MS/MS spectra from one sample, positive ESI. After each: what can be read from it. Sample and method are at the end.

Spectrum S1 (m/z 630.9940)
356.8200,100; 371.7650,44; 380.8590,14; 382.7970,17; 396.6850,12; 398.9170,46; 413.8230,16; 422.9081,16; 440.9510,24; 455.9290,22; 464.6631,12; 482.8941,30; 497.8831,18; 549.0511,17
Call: Reads as inorganic or metal-containing ion. Elutes at 54.5 min.

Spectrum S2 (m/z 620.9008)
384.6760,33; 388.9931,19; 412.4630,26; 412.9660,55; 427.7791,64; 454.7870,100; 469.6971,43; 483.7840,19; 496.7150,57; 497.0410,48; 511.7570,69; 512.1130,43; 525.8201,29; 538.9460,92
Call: Reads as inorganic or metal-containing ion. Elutes at 54.5 min.

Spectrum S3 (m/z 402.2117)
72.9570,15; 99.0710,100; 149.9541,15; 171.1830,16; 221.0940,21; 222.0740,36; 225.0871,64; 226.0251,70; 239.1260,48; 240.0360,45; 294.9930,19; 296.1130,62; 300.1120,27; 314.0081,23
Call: Reads as siloxane background ion. This scan alone may not settle the call. Elutes at 54.5 min.

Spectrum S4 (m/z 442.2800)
57.0551,6; 58.9821,24; 60.0850,13; 88.0301,100 <C7H4+•>; 99.0310,41; 99.9731,15; 102.0650,29; 117.0581,10; 352.1550,5; 353.1600,19
Call: Best ion formula, uncertain: C23H40NO7+. Elutes at 54.5 min.

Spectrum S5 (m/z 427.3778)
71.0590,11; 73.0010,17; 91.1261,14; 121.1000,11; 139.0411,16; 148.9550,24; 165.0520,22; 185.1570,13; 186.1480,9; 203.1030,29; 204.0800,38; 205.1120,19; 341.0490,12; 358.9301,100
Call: Composition C26H51O4+; not identified further. This scan alone may not settle the call. Some main peaks are unassigned, so the spectrum may be mixed. Elutes at 54.5 min.

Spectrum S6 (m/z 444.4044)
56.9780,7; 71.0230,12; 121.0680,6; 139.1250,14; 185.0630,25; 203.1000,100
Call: Composition C26H54NO4+; not identified further. This scan alone may not settle the call. Some main peaks are unassigned, so the spectrum may be mixed. Elutes at 54.5 min.

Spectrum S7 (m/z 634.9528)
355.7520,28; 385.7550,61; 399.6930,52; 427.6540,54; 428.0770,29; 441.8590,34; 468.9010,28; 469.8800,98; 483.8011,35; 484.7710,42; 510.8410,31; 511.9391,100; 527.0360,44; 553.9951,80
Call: Reads as inorganic or metal-containing ion. Elutes at 54.5 min.

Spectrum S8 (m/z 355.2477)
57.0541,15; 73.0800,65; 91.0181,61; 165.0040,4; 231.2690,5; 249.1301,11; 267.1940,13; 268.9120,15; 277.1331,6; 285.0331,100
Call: Best ion formula, uncertain: C20H35O5+. This ion alone may not settle the call. Some main peaks are unassigned, so the spectrum may be mixed. Elutes at 54.5 min.

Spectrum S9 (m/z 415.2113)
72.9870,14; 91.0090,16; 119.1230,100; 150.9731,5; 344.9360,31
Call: Best ion formula, uncertain: C24H31O6+. This scan alone may not settle the call. Some main peaks are unassigned, so the spectrum may be mixed. Elutes at 54.5 min.

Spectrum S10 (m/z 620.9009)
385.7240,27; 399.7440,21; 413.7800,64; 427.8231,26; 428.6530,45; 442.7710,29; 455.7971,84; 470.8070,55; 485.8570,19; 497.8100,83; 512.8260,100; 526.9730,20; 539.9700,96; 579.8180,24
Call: Reads as inorganic or metal-containing ion. Elutes at 54.5 min.

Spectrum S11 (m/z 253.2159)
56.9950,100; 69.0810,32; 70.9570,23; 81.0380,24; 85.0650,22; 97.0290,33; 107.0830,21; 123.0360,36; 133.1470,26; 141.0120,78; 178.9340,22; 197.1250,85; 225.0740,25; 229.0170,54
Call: Best ion formula, uncertain: C16H29O2+. This scan alone may not settle the call. Some main peaks are unassigned, so the spectrum may be mixed. Elutes at 54.5 min.

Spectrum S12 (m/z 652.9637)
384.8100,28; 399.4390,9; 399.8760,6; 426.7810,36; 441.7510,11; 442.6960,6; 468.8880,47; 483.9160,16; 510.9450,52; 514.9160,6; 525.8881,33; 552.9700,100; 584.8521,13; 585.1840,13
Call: Reads as inorganic or metal-containing ion. Elutes at 54.5 min.

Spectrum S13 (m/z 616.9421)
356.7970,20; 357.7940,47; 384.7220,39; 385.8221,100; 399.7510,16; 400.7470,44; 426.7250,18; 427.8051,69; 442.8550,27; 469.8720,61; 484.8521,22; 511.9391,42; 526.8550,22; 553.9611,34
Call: Reads as inorganic or metal-containing ion. Elutes at 54.5 min.

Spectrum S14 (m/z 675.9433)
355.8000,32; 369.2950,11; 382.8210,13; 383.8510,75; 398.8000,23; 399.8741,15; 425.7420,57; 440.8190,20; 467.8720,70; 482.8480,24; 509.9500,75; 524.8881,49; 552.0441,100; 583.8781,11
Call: Reads as inorganic or metal-containing ion. Elutes at 54.5 min.

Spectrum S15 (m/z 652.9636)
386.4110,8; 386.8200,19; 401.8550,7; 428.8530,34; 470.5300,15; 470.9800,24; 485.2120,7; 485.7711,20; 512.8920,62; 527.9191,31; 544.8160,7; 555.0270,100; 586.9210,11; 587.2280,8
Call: Reads as inorganic or metal-containing ion. Elutes at 54.5 min.

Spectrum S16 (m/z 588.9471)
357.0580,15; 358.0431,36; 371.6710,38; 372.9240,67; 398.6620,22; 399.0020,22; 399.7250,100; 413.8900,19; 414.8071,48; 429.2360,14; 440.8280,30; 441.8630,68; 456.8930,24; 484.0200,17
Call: Reads as inorganic or metal-containing ion. This scan alone may not settle the call. Elutes at 54.5 min.

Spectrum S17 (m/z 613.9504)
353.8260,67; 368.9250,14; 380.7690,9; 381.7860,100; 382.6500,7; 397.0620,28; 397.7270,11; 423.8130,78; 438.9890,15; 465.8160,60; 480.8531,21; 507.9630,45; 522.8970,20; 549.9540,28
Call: Reads as inorganic or metal-containing ion. Elutes at 54.5 min.

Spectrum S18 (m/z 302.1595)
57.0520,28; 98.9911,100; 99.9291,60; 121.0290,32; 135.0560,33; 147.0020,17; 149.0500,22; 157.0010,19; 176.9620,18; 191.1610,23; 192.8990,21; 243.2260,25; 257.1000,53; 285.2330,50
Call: Best ion formula, uncertain: C14H24NO6+. This scan alone may not settle the call. Some main peaks are unassigned, so the spectrum may be mixed. Elutes at 54.5 min.

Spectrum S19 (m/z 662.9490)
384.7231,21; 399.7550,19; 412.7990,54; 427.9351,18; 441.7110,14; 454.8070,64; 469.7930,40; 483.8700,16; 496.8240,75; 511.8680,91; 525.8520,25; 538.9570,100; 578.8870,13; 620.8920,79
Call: Reads as inorganic or metal-containing ion. Elutes at 54.5 min.

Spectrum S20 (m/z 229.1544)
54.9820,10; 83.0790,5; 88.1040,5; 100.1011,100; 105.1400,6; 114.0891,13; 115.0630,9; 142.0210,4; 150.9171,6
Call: Best ion formula, uncertain: C11H21N2O3+. This scan alone may not settle the call. Some main peaks are unassigned, so the spectrum may be mixed. Elutes at 54.5 min.

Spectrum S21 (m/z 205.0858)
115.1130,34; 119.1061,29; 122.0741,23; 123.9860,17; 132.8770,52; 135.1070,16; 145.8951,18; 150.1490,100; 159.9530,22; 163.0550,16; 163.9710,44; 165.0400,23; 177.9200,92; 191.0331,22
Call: Best ion formula, uncertain: C12H13O3+. Some main peaks are unassigned, so the spectrum may be mixed. Elutes at 54.6 min.

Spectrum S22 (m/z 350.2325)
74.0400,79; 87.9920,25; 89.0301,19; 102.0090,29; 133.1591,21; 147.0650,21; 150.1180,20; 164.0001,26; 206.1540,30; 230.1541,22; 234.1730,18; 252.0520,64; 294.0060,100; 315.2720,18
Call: Best ion formula, uncertain: C20H32NO4+. Some main peaks are unassigned, so the spectrum may be mixed. Elutes at 54.6 min.

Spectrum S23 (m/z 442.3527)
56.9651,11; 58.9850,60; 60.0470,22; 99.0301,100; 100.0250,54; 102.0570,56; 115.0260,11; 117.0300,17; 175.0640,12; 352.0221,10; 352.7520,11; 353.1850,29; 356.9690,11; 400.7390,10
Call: Best ion formula, uncertain: C25H48NO5+. Some main peaks are unassigned, so the spectrum may be mixed. Elutes at 54.6 min.

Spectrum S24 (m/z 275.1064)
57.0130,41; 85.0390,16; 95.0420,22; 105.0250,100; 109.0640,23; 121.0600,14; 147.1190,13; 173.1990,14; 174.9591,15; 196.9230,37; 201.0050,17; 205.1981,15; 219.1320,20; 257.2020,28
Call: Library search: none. No formula scored well. Mass differences fit C6H12O6 to 95.0420. Elutes at 54.6 min.

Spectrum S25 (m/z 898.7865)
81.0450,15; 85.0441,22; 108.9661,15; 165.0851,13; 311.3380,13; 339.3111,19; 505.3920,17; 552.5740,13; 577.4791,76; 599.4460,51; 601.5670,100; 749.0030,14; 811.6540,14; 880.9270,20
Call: Best ion formula, uncertain: C57H104NO6+. Elutes at 54.6 min.

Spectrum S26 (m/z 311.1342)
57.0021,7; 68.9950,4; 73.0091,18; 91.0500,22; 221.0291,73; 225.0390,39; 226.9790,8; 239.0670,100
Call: Reads as siloxane background ion. This scan alone may not settle the call. Elutes at 54.6 min.

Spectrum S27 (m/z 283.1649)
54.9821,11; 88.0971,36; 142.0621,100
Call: Best ion formula, uncertain: C14H23N2O4+. This scan alone may not settle the call. Elutes at 54.6 min.
Chance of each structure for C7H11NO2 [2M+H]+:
  1-morpholin-4-ylprop-2-en-1-one, C=CC(=O)N1CCOCC1: 24%
  none of these: 76%

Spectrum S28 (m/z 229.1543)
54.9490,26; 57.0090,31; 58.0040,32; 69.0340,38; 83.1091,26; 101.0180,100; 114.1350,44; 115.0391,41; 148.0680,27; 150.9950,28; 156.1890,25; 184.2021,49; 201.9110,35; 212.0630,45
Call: Best ion formula, uncertain: C11H21N2O3+. This scan alone may not settle the call. Some main peaks are unassigned, so the spectrum may be mixed. Elutes at 54.6 min.

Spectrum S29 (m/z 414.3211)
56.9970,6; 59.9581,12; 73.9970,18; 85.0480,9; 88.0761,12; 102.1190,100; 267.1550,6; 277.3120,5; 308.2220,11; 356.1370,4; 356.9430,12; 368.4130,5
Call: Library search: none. No formula scored well. Elutes at 54.6 min.

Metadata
Species: Homo sapiens
Mass spectrometer: Orbitrap Eclipse
Material: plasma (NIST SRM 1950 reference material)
Method: MS/MS in quadrupole linear ion trap
Study: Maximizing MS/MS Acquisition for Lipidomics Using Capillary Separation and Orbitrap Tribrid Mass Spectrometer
